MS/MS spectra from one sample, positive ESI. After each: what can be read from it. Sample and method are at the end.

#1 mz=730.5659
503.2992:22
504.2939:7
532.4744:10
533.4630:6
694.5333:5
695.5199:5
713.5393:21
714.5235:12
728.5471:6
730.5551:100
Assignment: Precursor loses NH3 to 713.5393. Ranked ion formulas (unconfirmed): C44H76NO7+, score 0.35; C39H76N3O9+, score 0.08. Elutes at 31.2 min.

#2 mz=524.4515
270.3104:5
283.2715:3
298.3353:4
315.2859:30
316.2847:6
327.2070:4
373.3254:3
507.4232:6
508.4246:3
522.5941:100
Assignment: Tentative composition C28H62NO7+. Much of the strong signal is not assigned to this ion. Elutes at 32.2 min.

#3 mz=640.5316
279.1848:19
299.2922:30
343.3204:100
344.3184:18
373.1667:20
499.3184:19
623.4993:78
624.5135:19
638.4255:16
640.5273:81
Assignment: Precursor loses NH3 to 623.4993. Ranked ion formulas (unconfirmed): C41H70NO4+, score 0.28. Elutes at 34.5 min.

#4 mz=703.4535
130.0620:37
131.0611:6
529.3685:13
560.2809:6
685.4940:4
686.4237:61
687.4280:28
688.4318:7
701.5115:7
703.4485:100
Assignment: Precursor loses NH3 to 686.4237. Ranked ion formulas (unconfirmed): C39H63N2O9+, score 0.37; C46H59N2O4+, score 0.14. Elutes at 29.4 min.

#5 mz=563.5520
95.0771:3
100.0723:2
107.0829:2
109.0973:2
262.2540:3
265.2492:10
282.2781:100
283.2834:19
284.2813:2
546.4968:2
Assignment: Possibly a dimer of the ion at 282.2781. Ranked ion formulas (unconfirmed): C36H71N2O2+, score 0.30. Elutes at 29.4 min.

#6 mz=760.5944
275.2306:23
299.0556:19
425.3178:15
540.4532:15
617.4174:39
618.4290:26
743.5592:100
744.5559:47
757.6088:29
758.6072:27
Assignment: Unassigned. Elutes at 34.5 min.

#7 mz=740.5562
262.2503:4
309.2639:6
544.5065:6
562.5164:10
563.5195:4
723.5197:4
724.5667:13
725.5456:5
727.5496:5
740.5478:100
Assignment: Ranked ion formulas (unconfirmed): C42H79NO7P+, score 0.11. Elutes at 32.7 min.

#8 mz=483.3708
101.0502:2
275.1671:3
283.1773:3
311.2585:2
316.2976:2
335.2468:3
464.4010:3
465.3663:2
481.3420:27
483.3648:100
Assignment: Composition C26H52NaO6+; not identified further. Another ion of the same compound would help confirm this. Elutes at 33.6 min.

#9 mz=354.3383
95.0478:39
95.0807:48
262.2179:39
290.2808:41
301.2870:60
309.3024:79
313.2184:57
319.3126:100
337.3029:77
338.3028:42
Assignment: Tentative composition C22H44NO2+. A better scan would help confirm this. Much of the strong signal is not assigned to this ion. Elutes at 29.1 min.

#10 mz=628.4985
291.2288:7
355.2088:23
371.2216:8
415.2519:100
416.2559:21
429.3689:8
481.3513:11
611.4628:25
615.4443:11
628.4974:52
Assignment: Ion C32H70NO10+, likely [M+NH4]+ of C32H66O10; structure open. A better scan would help confirm this. Elutes at 29.9 min.
Ranked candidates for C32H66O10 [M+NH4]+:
CCCCCCCCCCCCCCOCCOCCOCCOCCOCCOCCOCCOCCOCCO (31%)
CCCCCCCCCCCCC(C)OCCOCCOCCOCCOCCOCCOCCOCCOCCO (in silico) (3%)
other (66%)
Peak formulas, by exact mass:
291.2288 = C19H31O2+
415.2519 = C18H39O10+
628.4974 = C32H70NO10+ (precursor)

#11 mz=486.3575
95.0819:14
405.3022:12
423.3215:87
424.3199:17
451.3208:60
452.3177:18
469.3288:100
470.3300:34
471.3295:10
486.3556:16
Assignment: Precursor loses NH3 to 469.3288, H2O + NH3 to 451.3208. Elutes at 31.1 min.

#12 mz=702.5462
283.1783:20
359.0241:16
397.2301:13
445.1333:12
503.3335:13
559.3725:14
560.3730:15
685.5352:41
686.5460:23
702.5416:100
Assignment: Ranked ion formulas (unconfirmed): C39H77NO7P+, score 0.31. Elutes at 33.7 min.

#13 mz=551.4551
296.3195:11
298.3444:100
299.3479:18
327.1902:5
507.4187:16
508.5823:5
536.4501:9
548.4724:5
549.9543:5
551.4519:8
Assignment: Composition C30H63O8+; not identified further. Another ion of the same compound would help confirm this. Elutes at 33.1 min.

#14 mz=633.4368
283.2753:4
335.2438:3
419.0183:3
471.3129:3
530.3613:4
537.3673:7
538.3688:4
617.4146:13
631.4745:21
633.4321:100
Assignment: Tentative composition C32H66KO9+. Another ion of the same compound would help confirm this. Elutes at 33.0 min.

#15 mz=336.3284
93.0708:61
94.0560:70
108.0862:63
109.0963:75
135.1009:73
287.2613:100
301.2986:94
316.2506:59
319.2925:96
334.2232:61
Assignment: Small ions: 135.1009 C6H15O3+, 93.0708 C7H9+. Elutes at 29.9 min.

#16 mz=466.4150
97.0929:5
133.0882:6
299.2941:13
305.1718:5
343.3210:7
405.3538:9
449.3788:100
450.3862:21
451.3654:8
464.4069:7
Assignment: Tentative composition C25H56NO6+. A better scan would help confirm this. Much of the strong signal is not assigned to this ion. Elutes at 32.0 min.

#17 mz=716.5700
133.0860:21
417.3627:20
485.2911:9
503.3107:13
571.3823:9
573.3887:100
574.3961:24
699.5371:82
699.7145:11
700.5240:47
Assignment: Precursor loses NH3 to 699.5371. Ranked ion formulas (unconfirmed): C40H79NO7P+, score 0.08. Elutes at 34.5 min.

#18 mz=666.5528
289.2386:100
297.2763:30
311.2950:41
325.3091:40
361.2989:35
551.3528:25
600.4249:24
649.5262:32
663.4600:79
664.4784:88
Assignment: Precursor loses NH3 to 649.5262. Elutes at 34.1 min.

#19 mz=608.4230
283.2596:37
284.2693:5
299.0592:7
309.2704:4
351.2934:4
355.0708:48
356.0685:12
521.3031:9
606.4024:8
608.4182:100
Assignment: Reads as siloxane background ion. Elutes at 30.5 min.

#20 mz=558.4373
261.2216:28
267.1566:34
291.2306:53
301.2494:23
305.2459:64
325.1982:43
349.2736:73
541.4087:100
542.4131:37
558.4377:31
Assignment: Precursor loses NH3 to 541.4087. Elutes at 30.1 min.

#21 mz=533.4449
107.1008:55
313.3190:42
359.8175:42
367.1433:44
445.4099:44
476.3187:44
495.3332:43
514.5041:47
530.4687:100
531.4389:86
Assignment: Tentative composition C30H61O7+. Another ion of the same compound would help confirm this. Much of the strong signal is not assigned to this ion. Elutes at 33.3 min.

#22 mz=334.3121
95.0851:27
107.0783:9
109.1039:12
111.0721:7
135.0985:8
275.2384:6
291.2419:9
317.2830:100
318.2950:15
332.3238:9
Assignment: Tentative composition C22H40NO+. Elutes at 30.6 min.
Peak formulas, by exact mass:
95.0851 = C7H11+
275.2384 = C19H31O+
317.2830 = C22H37O+

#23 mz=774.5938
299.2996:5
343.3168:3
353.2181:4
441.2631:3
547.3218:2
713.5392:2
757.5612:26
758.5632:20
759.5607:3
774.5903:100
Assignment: Precursor loses NH3 to 757.5612. Elutes at 31.5 min.

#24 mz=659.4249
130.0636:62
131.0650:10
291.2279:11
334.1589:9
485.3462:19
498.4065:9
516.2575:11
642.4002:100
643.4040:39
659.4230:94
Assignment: Precursor loses NH3 to 642.4002. Ranked ion formulas (unconfirmed): C32H59N4O10+, score 0.44; C37H59N2O8+, score 0.15. Elutes at 29.5 min.

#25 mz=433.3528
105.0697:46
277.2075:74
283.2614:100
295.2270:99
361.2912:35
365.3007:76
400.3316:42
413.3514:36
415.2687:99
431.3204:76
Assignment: No annotation. Elutes at 31.5 min.

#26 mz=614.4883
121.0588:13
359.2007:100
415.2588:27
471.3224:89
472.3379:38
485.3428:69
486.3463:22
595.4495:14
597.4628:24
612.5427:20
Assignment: Precursor loses NH3 to 597.4628. Ranked ion formulas (unconfirmed): C37H64N3O4+, score 0.38. Elutes at 34.4 min.

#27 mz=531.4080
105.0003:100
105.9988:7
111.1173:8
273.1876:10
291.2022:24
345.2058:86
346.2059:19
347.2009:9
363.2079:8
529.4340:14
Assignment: Tentatively CCCCCCCCCCCCOC(=O)CCSCCC(=O)OCCCCCCC(O)CCCCC or a related isomer (C30H58O5S, [M+H]+). Likely class: Carboxylic acids and derivatives. Elutes at 30.1 min.
Ranked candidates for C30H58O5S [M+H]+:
Didodecyl 3,3'-sulphinylbispropionate, CCCCCCCCCCCCOC(=O)CC[S+]([O-])CCC(=O)OCCCCCCCCCCCC (21%)
CCCCCCCCCCCCOC(=O)CCSCCC(=O)OCCCCCCC(O)CCCCC (11%)
other (68%)
Peak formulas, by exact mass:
105.0003 = C3H5O2S+
111.1173 = C8H15+
291.2022 = C15H31O3S+
345.2058 = C18H33O4S+

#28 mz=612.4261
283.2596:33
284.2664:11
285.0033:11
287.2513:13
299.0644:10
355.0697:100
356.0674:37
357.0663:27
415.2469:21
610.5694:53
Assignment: Reads as siloxane background ion. A better scan would help confirm this. Elutes at 30.8 min.

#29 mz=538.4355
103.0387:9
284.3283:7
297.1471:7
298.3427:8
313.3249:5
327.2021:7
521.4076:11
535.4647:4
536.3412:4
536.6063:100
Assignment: Precursor loses NH3 to 521.4076. Small ions: 103.0387 C4H7O3+. Elutes at 32.4 min.

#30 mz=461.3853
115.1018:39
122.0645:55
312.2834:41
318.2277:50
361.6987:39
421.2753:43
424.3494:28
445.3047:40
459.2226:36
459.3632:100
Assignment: Composition C26H53O6+; not identified further. Another ion of the same compound would help confirm this. Much of the strong signal is not assigned to this ion. Elutes at 33.6 min.

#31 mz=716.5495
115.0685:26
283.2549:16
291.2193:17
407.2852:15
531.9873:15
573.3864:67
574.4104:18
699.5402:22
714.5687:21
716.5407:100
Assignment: Not annotated. Elutes at 34.2 min.

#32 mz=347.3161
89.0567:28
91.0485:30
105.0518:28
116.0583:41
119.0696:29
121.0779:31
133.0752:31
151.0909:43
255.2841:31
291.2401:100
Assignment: Small ions: 119.0696 C5H11O3+. Elutes at 30.7 min.

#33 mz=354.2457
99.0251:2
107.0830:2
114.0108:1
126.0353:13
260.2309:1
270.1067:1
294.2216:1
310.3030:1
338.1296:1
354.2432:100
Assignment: Tentative composition C20H36NO2S+. A better scan would help confirm this. Elutes at 32.5 min.

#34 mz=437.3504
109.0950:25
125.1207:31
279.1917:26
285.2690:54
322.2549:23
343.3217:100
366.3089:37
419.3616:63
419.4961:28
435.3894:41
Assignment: Unknown. Elutes at 32.9 min.

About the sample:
Listed for the study as a whole: Salinispora, Pseudomonas stutzeri, Pseudomonas plecoglossicida, Bacillus velezensis
MS platform: micrOTOF-Q II
Preparation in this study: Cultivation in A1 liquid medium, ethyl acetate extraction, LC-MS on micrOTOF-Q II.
Extract: ethyl acetate
Medium: A1 liquid medium
Material: culture extract
Title: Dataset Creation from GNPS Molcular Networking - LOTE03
